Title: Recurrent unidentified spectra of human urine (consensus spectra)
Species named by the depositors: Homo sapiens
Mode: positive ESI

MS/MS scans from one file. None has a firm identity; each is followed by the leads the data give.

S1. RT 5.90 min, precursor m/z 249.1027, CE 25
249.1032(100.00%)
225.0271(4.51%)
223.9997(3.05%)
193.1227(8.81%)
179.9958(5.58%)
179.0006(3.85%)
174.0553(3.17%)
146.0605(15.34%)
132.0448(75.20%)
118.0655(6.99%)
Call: Candidate ion formulas, none certain: C16H13N2O+ (score 0.91, explains 36%). Top candidate: [M+H]+ of C16H12N2O. Assuming C16H13N2O+: fragments: 146.0605 C9H8NO+, 132.0448 C8H6NO+, 118.0655 C8H8N+.

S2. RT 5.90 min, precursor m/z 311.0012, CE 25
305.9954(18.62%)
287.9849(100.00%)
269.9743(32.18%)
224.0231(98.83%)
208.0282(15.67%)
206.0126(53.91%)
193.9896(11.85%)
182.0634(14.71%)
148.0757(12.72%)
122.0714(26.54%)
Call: No annotation.

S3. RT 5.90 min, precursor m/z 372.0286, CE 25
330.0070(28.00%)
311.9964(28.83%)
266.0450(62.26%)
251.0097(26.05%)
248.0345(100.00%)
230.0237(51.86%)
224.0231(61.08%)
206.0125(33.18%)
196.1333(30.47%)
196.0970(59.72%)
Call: Unassigned.

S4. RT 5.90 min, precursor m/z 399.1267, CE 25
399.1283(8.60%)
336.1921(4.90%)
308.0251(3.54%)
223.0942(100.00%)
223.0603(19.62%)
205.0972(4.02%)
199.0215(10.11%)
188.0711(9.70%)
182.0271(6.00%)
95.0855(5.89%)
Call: Ion C16H24NaO10+, likely [M+Na]+ of C16H24O10; structure open.
Assigned peaks: 95.0855 = C7H11+; 199.0215 = C6H8NaO6+; 223.0603 = C11H11O5+; 223.0942 = C10H16NaO4+; 399.1283 = precursor

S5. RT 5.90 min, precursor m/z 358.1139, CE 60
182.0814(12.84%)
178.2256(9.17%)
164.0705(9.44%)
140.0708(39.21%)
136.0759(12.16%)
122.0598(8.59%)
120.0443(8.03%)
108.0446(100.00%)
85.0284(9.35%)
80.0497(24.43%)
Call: Tentatively COc1cc(NC(C)=O)ccc1OC1OC(C(=O)O)C(O)C(O)C1O or a related isomer (C15H19NO9, [M+H]+). Class: Organooxygen compounds.
Assigned peaks: 80.0497 = C5H6N+; 85.0284 = C4H5O2+; 108.0446 = C6H6NO+; 120.0443 = C7H6NO+; 122.0598 = C7H8NO+; 136.0759 = C8H10NO+; 140.0708 = C7H10NO2+; 164.0705 = C9H10NO2+; 182.0814 = C9H12NO3+
Chance of each structure for C15H19NO9 [M+H]+: COc1cc(NC(C)=O)ccc1OC1OC(C(=O)O)C(O)C(O)C1O: 30%; 2-methoxyacetaminophen glucuronide, COc1cc(OC2OC(C(=O)O)C(O)C(O)C2O)ccc1NC(C)=O: 6%; COc1ccc(NC(C)=O)cc1OC1OC(C(=O)O)C(O)C(O)C1O (in silico): 4%; none of these: 60%

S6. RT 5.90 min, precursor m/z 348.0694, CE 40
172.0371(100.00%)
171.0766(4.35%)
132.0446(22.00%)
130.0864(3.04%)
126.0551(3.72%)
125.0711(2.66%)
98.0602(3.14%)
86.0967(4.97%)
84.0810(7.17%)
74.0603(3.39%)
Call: Ion C14H15NNaO8+, likely [M+Na]+ of C14H15NO8; structure open. Class: Organooxygen compounds.
Assigned peaks: 84.0810 = C5H10N+; 132.0446 = C8H6NO+; 172.0371 = C8H7NNaO2+
Chance of each structure for C14H15NO8 [M+Na]+: Dihyroxy-1H-indole glucuronide I, O=C(O)C1OC(Oc2cc3[nH]ccc3cc2O)C(O)C(O)C1O: 5%; O=C(O)C1OC(OC2C=NOc3ccccc32)C(O)C(O)C1O (in silico): 5%; none of these: 90%

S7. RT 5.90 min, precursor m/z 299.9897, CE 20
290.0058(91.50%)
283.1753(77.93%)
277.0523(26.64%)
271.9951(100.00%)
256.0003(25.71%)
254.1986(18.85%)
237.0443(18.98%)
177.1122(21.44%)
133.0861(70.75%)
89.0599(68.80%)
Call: Precursor loses CO to 271.9951, CO2 to 256.0003. Low-mass fragments fit 89.0599 C4H9O2+.

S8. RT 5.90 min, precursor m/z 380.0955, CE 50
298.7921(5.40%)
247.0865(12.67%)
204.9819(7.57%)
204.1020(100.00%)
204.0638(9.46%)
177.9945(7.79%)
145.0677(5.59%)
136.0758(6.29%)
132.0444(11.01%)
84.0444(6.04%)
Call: Best ion formula, uncertain: C15H19NNaO9+. This scan alone may not settle the call.
Assigned peaks: 84.0444 = C4H6NO+; 132.0444 = C8H6NO+; 136.0758 = C8H10NO+; 204.0638 = C9H11NNaO3+; 204.1020 = C12H14NO2+
Chance of each structure for C15H19NO9 [M+Na]+: COc1cc(NC(C)=O)ccc1OC1OC(C(=O)O)C(O)C(O)C1O: 8%; 2-methoxyacetaminophen glucuronide, COc1cc(OC2OC(C(=O)O)C(O)C(O)C2O)ccc1NC(C)=O: 3%; CC(=O)Nc1cc(O)c(C)cc1OC1OC(C(=O)O)C(O)C(O)C1O: 3%; none of these: 86%

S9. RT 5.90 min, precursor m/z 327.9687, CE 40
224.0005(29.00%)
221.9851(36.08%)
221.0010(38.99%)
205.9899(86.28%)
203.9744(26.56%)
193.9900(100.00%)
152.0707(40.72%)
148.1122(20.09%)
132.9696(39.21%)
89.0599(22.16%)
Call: Low-mass fragments fit 89.0599 C4H9O2+.

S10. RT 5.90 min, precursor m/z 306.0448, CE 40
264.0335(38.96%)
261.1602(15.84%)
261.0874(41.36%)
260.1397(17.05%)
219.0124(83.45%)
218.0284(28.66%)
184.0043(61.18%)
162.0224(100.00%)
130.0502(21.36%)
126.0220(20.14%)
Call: Precursor loses C2H2O to 264.0335. Low-mass fragments fit 130.0502 C5H8NO3+.

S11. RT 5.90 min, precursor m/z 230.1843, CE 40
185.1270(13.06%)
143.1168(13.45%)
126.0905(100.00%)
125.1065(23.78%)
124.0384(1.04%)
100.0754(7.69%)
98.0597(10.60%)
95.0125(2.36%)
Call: Precursor loses C2H7N to 185.1270. Low-mass fragments fit 100.0754 C5H10NO+.

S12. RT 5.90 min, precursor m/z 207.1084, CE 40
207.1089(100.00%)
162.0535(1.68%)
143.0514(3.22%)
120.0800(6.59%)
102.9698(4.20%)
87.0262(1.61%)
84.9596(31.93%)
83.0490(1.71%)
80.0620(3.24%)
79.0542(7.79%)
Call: Low-mass fragments fit 83.0490 C5H7O+, 79.0542 C6H7+.

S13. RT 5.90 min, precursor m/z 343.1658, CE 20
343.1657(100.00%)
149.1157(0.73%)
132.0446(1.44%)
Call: Ion C19H23N2O4+, likely [M+H]+ of C19H22N2O4; structure open. This scan alone may not settle the call.
Assigned peaks: 132.0446 = C8H6NO+; 343.1657 = precursor

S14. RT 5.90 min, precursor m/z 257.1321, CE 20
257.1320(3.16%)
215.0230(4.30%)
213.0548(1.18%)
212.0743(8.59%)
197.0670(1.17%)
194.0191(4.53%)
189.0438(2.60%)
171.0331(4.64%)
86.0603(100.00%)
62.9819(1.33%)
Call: Low-mass fragments fit 86.0603 C4H8NO+. Candidate ion formulas, none certain: C12H21N2O2S+ (score 0.41, explains 51%).

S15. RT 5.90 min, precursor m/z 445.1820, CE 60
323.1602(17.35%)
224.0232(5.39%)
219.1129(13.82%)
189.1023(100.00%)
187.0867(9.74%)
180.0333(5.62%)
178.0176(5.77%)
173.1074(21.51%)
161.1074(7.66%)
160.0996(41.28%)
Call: Low-mass fragments fit 173.1074 C11H13N2+, 161.1074 C10H13N2+.
